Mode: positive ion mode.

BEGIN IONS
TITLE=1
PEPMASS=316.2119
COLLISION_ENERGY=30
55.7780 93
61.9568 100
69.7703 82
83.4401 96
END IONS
Tentative composition C16H30NO5+. A better scan would help confirm this. Much of the strong signal is not assigned to this ion. The spectrum may be mixed. Retention time: 8.0 min.

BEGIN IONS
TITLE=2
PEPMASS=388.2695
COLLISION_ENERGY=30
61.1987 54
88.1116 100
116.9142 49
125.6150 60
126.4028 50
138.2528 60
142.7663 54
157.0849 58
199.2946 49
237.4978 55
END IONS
Tentative composition C20H38NO6+. Much of the strong signal is not assigned to this ion. Retention time: 8.0 min.

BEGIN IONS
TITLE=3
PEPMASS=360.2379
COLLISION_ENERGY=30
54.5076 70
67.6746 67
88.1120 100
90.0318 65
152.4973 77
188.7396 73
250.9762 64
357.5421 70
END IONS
Tentative composition C18H34NO6+. A better scan would help confirm this. Much of the strong signal is not assigned to this ion. Retention time: 8.0 min.

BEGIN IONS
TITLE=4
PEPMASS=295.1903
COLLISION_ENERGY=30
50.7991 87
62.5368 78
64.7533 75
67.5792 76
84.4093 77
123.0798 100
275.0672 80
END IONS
The ion is C17H27O4+. A better scan would help confirm this. Much of the strong signal is not assigned to this ion. Retention time: 8.0 min.

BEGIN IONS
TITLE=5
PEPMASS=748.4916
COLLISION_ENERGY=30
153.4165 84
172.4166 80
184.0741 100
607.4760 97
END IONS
The ion is C42H71NO8P+. A better scan would help confirm this. Retention time: 8.0 min.

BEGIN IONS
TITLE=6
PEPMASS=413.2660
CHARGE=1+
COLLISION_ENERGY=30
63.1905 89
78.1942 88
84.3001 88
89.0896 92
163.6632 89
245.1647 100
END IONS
The ion is C24H38NaO4+. A better scan would help confirm this. Much of the strong signal is not assigned to this ion. The spectrum may be mixed. Retention time: 8.0 min.

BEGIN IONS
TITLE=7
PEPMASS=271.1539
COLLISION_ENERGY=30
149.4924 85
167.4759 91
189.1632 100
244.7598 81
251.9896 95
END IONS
Tentative composition C14H23O5+. This ion alone may not settle the call. Much of the strong signal is not assigned to this ion. Retention time: 8.0 min.

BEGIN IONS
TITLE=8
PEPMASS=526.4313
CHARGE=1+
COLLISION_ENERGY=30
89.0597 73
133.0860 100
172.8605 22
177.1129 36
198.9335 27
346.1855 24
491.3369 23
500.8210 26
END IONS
Tentative composition C27H60NO8+. Retention time: 8.0 min.
Possible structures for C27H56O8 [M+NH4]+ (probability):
CCCCCCCCCCCCCOCCOCCOCCOCCOCCOCCOCCO (11%)
none of these (89%)

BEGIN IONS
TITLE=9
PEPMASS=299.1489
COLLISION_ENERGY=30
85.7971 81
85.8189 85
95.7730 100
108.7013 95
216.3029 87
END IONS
Tentative composition C15H23O6+. This ion alone may not settle the call. Much of the strong signal is not assigned to this ion. Retention time: 8.0 min.

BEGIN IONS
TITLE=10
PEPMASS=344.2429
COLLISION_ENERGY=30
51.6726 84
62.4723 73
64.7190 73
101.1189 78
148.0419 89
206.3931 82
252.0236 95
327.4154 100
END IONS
Tentative composition C18H34NO5+. A better scan would help confirm this. Much of the strong signal is not assigned to this ion. The spectrum may be mixed. Retention time: 8.0 min.

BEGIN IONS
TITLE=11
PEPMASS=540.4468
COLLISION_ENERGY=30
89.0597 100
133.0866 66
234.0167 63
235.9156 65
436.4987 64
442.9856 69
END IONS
Tentative composition C28H62NO8+. The spectrum may be mixed. Retention time: 8.0 min.

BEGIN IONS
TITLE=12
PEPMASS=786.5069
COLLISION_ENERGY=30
133.5720 12
154.0438 12
184.0734 100 C5H15NO4P+
204.2901 13
445.6127 12
645.4930 26
END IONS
Tentative composition C45H73NO8P+. Retention time: 8.0 min.

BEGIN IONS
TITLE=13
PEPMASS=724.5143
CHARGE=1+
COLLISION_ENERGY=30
119.0852 100 C9H11+
126.9485 10
158.8551 11
341.5841 11
END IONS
Tentative composition C44H70NO7+. Retention time: 8.0 min.

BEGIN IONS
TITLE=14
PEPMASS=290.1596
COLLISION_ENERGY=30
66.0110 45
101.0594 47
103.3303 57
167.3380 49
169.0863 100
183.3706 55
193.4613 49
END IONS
Tentative composition C13H24NO6+. A better scan would help confirm this. Much of the strong signal is not assigned to this ion. Retention time: 8.0 min.

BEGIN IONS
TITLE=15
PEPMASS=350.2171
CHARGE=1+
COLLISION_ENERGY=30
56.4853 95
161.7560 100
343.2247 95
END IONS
Tentative composition C16H32NO7+. This ion alone may not settle the call. Much of the strong signal is not assigned to this ion. Retention time: 8.0 min.

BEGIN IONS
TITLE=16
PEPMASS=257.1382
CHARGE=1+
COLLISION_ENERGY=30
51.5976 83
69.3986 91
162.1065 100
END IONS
The ion is C13H21O5+. This ion alone may not settle the call. Much of the strong signal is not assigned to this ion. Retention time: 8.0 min.

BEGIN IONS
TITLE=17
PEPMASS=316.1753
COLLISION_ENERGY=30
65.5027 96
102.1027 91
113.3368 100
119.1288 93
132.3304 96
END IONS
Tentative composition C15H26NO6+. A better scan would help confirm this. Much of the strong signal is not assigned to this ion. The spectrum may be mixed. Retention time: 8.0 min.

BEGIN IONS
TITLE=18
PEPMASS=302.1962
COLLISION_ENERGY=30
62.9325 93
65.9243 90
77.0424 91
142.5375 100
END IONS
Tentative composition C15H28NO5+. Much of the strong signal is not assigned to this ion. Retention time: 8.0 min.

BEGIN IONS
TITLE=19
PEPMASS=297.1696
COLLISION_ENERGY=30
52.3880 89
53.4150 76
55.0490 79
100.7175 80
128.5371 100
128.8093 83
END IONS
Tentative composition C16H25O5+. This ion alone may not settle the call. Much of the strong signal is not assigned to this ion. Retention time: 8.0 min.

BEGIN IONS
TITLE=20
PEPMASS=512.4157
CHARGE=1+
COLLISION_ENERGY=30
89.0596 84 C4H9O2+
128.1335 45
133.0856 100 C6H13O3+
178.9158 38
436.3749 37
END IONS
Tentatively Dodecylheptaglycol, CCCCCCCCCCCCOCCOCCOCCOCCOCCOCCOCCO or a related isomer (C26H54O8, [M+NH4]+). Class: Organooxygen compounds. Retention time: 8.0 min.
Possible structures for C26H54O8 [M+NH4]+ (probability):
Dodecylheptaglycol, CCCCCCCCCCCCOCCOCCOCCOCCOCCOCCOCCO (40%)
CCCCCCOCCOCCOCCOCCOCCOCCOCCOCCCCCC (9%)
CCCCCCCOCCOCCOCCOCCOCCOCCOCCOCCCCC (8%)
none of these (43%)

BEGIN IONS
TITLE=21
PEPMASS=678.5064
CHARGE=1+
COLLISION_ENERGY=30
101.3895 18
119.0854 45 C9H11+
124.5688 15
184.0729 100 C5H15NO4P+
248.3942 15
304.4804 19
397.9802 15
END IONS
Likely the lipid PC 28:0 (C36H72NO8P, [M+H]+). Retention time: 8.0 min.

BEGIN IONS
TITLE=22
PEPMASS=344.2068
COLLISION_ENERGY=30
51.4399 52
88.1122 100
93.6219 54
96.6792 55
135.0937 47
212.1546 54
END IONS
Tentative composition C17H30NO6+. This ion alone may not settle the call. Much of the strong signal is not assigned to this ion. Retention time: 8.0 min.

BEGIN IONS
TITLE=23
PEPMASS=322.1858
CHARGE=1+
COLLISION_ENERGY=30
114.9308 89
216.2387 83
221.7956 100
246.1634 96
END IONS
Tentative composition C14H28NO7+. A better scan would help confirm this. Much of the strong signal is not assigned to this ion. Retention time: 8.0 min.

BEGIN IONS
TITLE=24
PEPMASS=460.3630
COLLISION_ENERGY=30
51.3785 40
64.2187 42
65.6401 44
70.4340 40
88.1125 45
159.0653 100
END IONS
The ion is C25H50NO6+. A better scan would help confirm this. Much of the strong signal is not assigned to this ion. Retention time: 8.0 min.

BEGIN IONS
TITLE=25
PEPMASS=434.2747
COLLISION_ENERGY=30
50.1083 72
88.1118 100 C5H14N+
97.0644 77 C6H9O+
274.6798 95
END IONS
Tentative composition C21H40NO8+. A better scan would help confirm this. The spectrum may be mixed. Retention time: 8.0 min.

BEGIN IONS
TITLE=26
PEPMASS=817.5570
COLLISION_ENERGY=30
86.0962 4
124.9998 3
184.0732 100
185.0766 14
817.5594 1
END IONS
Tentative composition C47H79NO8P+. Retention time: 8.0 min.

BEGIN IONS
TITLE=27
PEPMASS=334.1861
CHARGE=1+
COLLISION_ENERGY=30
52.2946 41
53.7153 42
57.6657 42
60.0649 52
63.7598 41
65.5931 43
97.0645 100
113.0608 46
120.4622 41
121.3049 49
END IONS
The ion is C15H28NO7+. A better scan would help confirm this. Much of the strong signal is not assigned to this ion. Retention time: 8.0 min.

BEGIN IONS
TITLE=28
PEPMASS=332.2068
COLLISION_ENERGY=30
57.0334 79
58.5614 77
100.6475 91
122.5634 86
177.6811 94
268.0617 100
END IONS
Tentative composition C16H30NO6+. A better scan would help confirm this. Much of the strong signal is not assigned to this ion. Retention time: 8.0 min.

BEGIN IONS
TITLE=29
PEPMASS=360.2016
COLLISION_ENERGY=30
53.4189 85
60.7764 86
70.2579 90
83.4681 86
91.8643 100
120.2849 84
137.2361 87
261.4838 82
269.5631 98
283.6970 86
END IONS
Tentative composition C17H30NO7+. This ion alone may not settle the call. Much of the strong signal is not assigned to this ion. The spectrum may be mixed. Retention time: 8.0 min.

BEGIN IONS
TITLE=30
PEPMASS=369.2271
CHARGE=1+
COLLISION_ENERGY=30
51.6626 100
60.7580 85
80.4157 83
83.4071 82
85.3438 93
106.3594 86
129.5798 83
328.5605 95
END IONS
Tentative composition C20H33O6+. This ion alone may not settle the call. Much of the strong signal is not assigned to this ion. Retention time: 8.0 min.

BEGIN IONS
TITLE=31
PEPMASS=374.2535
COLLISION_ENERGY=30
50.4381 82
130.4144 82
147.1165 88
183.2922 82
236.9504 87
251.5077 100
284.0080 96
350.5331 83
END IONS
Tentative composition C19H36NO6+. A better scan would help confirm this. Much of the strong signal is not assigned to this ion. The spectrum may be mixed. Retention time: 8.0 min.

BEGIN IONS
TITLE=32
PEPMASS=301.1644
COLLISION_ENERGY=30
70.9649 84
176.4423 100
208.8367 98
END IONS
Tentative composition C15H25O6+. This ion alone may not settle the call. Much of the strong signal is not assigned to this ion. Retention time: 8.0 min.

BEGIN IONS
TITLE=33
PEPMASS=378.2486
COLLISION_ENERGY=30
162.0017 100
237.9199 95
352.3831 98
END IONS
Tentative composition C18H36NO7+. A better scan would help confirm this. Much of the strong signal is not assigned to this ion. The spectrum may be mixed. Retention time: 8.0 min.

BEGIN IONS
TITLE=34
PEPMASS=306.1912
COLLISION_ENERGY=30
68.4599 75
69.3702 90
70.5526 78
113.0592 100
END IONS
Tentative composition C14H28NO6+. A better scan would help confirm this. Much of the strong signal is not assigned to this ion. Retention time: 8.0 min.

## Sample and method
Sample origin: Caenorhabditis elegans
Mass spectrometer: Thermo Orbitrap ID-X Tribrid
Run details: medium: NGM plates with OP50, 51 mM NaCl; genotype: osm-8(dr170) ptr-23(dr180) double mutant; method: positive mode lipidomics, C18; material: whole worms (day 1 adults); time: day 1 adult; sample source: C.Elegans tissue
Study: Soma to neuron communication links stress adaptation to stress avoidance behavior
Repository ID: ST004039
